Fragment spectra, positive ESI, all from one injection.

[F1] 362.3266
intense [over 33%] at m/z 345.3007 [C20H41O4+] / 327.2899 [C20H39O3+].
moderate [8 to 33%] at m/z 362.3245 [C20H44NO4+ precursor] / 253.2511.
faint [up to 8%] at m/z 271.2643 [C17H35O2+] / 71.0878 / 57.0727.
Likely the lipid MG 17:0 (C20H40O4, [M+NH4]+). RT 3.2 min.

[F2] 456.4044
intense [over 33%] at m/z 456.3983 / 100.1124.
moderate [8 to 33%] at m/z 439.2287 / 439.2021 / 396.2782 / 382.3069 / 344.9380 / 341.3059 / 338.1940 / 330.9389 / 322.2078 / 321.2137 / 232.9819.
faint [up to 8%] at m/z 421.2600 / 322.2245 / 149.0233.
Ion formula probably C27H54NO4+. RT 3.2 min.

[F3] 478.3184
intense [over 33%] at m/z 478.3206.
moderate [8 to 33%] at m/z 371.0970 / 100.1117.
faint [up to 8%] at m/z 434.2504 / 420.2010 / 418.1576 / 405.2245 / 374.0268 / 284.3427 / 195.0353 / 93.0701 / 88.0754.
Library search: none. Formula: undetermined. By mass alone: 100.1117 C6H14N+, 93.0701 C7H9+, 88.0754 C4H10NO+. RT 3.2 min.

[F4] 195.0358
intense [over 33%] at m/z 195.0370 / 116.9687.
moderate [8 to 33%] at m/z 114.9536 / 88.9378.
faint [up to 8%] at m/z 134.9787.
Reads as inorganic or metal-containing ion. RT 3.2 min.

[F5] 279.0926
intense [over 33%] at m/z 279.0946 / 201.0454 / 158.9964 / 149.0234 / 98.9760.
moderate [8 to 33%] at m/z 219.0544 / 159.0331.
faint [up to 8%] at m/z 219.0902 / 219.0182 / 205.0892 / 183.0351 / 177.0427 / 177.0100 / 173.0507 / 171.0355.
Composition C18H16OP+; not identified further. Much of the strong signal is not assigned to this ion. RT 3.3 min.

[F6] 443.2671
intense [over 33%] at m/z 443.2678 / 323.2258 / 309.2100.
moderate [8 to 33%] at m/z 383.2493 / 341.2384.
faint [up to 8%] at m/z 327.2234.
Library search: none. Ranked ion formulas (unconfirmed): C20H45O6P2+ 0.20. Losses from the precursor: C2H4O2 to 383.2493. RT 3.3 min.

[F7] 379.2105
intense [over 33%] at m/z 338.2007 / 280.0929 [C14H16O6+•] / 149.0237 [C8H5O3+].
moderate [8 to 33%] at m/z 379.2083 [C21H31O6+ precursor] / 343.0206 / 261.1551 / 249.0834 / 217.0170 / 214.9600.
faint [up to 8%] at m/z 298.0076 / 258.9657.
C21H31O6+; most likely C21H30O6 as [M+H]+. No structure assigned. Another ion of the same compound would help confirm this. RT 3.3 min.

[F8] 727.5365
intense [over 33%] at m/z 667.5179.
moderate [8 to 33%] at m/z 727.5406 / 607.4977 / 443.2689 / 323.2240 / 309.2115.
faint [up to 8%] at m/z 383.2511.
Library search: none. Ranked ion formulas (unconfirmed): C40H76N2O7P+ 0.19. Losses from the precursor: C2H4O2 to 667.5179. RT 3.3 min.

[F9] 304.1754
intense [over 33%] at m/z 113.0607 [C6H9O2+].
moderate [8 to 33%] at m/z 304.1755 [C14H26NO6+ precursor] / 287.1488 [C14H23O6+].
faint [up to 8%] at m/z 69.0354.
[M+NH4]+ of C14H22O6; a weak lead is C=C(C)C(=O)OCCOCCOCCOC(=O)C(=C)C or something close to it. RT 3.3 min.
Chance of each structure for C14H22O6 [M+NH4]+: C=C(C)C(=O)OCCOCCOCCOC(=O)C(=C)C: 0.47 | other: 0.53

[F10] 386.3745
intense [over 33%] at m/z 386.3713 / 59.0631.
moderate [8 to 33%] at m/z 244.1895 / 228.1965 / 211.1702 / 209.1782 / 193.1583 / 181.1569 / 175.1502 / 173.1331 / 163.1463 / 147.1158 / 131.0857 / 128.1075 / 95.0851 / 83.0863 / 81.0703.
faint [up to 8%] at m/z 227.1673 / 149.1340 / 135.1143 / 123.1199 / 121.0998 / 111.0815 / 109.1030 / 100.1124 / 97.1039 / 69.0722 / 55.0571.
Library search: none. Formula: undetermined. By mass alone: 173.1331 C13H17+, 149.1340 C11H17+, 131.0857 C10H11+, 100.1124 C6H14N+, 83.0863 C6H11+, 81.0703 C6H9+. RT 3.3 min.

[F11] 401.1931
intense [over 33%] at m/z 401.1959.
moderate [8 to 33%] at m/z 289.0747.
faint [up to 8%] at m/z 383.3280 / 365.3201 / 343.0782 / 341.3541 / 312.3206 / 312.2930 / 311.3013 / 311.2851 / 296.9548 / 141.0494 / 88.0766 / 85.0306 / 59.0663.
Composition C21H30NaO6+; not identified further. This scan alone may not settle the call. RT 3.3 min.

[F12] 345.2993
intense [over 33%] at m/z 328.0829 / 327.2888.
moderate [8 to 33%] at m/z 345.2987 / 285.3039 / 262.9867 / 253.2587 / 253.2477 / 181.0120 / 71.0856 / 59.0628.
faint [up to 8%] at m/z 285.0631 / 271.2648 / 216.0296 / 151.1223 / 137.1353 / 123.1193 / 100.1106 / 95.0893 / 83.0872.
C20H41O4+; most likely C20H40O4 as [M+H]+. No structure assigned. RT 3.4 min.

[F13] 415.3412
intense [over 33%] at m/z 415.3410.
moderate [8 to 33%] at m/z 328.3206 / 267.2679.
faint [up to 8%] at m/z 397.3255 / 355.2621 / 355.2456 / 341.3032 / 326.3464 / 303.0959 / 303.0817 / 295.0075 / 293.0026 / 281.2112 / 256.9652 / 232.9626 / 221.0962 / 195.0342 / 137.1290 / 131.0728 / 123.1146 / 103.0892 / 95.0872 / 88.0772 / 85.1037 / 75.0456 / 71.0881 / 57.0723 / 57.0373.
Ion formula probably C24H47O5+. This scan alone may not settle the call. RT 3.4 min.

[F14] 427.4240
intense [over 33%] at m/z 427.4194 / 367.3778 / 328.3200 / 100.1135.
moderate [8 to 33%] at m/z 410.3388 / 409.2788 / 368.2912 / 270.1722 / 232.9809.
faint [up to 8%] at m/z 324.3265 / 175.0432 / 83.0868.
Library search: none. Formula: undetermined. By mass alone: 100.1135 C6H14N+, 83.0868 C6H11+. RT 3.4 min.

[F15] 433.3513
intense [over 33%] at m/z 415.3400 [C24H47O5+] / 341.3069 [C21H41O3+] / 100.1141.
moderate [8 to 33%] at m/z 433.3466 / 267.2643 / 239.0958.
faint [up to 8%] at m/z 285.2776 [C18H37O2+] / 195.0356 / 123.1193 / 83.0994 / 57.0715.
[M+H]+ of C24H48O6; a weak lead is 3-(2,3-Dihydroxypropoxy)-2-hydroxypropyl stearate, CCCCCCCCCCCCCCCCCC(=O)OCC(O)COCC(O)CO or something close to it. This scan alone may not settle the call. RT 3.4 min.
Chance of each structure for C24H48O6 [M+H]+: 3-(2,3-Dihydroxypropoxy)-2-hydroxypropyl stearate, CCCCCCCCCCCCCCCCCC(=O)OCC(O)COCC(O)CO: 0.51 | CCCCCCCCCCCCCCCCCC(=O)OC(CO)COCC(O)CO: 0.07 | CC(C)CCCCCCCCCCCCCCC(=O)OCC(O)COCC(O)CO: 0.05 | [2-(2,3-dihydroxypropoxy)-3-hydroxypropyl] octadecanoate, CCCCCCCCCCCCCCCCCC(=O)OCC(CO)OCC(O)CO: 0.03 | other: 0.34

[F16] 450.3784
intense [over 33%] at m/z 415.3422 [C24H47O5+] / 341.3055 [C21H41O3+].
moderate [8 to 33%] at m/z 450.3789 [C24H52NO6+ precursor] / 433.3521 [C24H49O6+].
faint [up to 8%] at m/z 267.2687.
[M+NH4]+ of C24H48O6; a weak lead is 3-(2,3-Dihydroxypropoxy)-2-hydroxypropyl stearate, CCCCCCCCCCCCCCCCCC(=O)OCC(O)COCC(O)CO or something close to it. Likely class: Glycerolipids. RT 3.4 min.
Chance of each structure for C24H48O6 [M+NH4]+: 3-(2,3-Dihydroxypropoxy)-2-hydroxypropyl stearate, CCCCCCCCCCCCCCCCCC(=O)OCC(O)COCC(O)CO: 0.65 | CC(C)CCCCCCCCCCCCCCC(=O)OCC(O)COCC(O)CO: 0.09 | CCCCCCCCCCCCCCCCCC(=O)OC(CO)COCC(O)CO: 0.04 | [2-(2,3-dihydroxypropoxy)-3-hydroxypropyl] octadecanoate, CCCCCCCCCCCCCCCCCC(=O)OCC(CO)OCC(O)CO: 0.04 | other: 0.18

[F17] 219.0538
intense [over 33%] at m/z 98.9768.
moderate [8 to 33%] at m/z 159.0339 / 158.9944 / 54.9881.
Reads as metal adduct ion. RT 3.5 min.

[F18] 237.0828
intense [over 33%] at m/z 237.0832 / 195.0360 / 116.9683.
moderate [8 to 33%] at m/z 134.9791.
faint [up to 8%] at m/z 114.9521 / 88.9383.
Reads as calcium adduct ion (CaC8H21O3S+). RT 3.5 min.

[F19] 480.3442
intense [over 33%] at m/z 480.3434 [C24H51NO6P+ precursor].
moderate [8 to 33%] at m/z 462.3345 [C24H49NO5P+] / 339.2908 [C21H39O3+] / 326.3412 [C21H44NO+] / 308.3311 [C21H42N+].
faint [up to 8%] at m/z 463.1359 / 463.1215 / 462.2954 / 437.3082 / 406.3024 / 297.0815 / 281.0526 / 223.0626 / 195.0360 / 106.0716.
Tentatively the lipid LPC O-16:1 (C24H50NO6P, [M+H]+). RT 3.5 min.

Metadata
Species: Mus musculus
Material: sciatic nerve
Treatment: control diet
Method: QTOF positive mode
Genotype: wild type
Strain: BL6 (C57BL/6J)
Time: 36 weeks of age
Study: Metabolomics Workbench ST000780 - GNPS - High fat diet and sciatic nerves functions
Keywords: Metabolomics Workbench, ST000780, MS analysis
